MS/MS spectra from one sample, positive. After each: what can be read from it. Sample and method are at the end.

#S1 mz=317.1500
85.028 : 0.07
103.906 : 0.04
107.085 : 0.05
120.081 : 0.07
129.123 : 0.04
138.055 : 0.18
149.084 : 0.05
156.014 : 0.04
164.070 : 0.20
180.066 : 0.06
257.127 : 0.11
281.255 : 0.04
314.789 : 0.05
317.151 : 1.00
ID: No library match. Formula candidates: C17H21N2O4+, score 0.10. Small ions: 138.055 C7H8NO2+, 120.081 C8H10N+, 107.085 C8H11+, 85.028 C4H5O2+. Often a marker: 120.081 (phenylalanine immonium); isomers are possible. RT = 2.9 min

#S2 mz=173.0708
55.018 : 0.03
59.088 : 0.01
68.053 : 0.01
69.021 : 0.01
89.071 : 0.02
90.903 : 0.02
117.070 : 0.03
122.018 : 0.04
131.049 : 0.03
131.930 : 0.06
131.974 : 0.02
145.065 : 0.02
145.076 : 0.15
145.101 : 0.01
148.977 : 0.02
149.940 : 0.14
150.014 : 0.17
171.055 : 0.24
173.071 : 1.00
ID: Composition C10H9N2O+; not identified further. RT = 3.0 min

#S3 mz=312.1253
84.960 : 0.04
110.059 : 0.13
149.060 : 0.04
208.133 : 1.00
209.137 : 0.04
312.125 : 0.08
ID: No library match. Formula candidates: C15H22NO4S+, score 0.72. Top candidate: [M+H]+ of C15H21NO4S. Under C15H22NO4S+: fragments: 208.133 C12H18NO2+, 149.060 C9H9O2+, 110.059 C6H8NO+. RT = 3.4 min

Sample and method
Species: Mus musculus
MS platform: Q Exactive
Study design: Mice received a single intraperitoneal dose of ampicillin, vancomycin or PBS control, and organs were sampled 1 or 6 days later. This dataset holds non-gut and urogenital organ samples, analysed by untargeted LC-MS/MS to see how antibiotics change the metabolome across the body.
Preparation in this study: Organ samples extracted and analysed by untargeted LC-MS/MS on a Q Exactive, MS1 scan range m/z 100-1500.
Material: thymus
Sex: female
Study: ABX 3D Mouse Plates 22-28
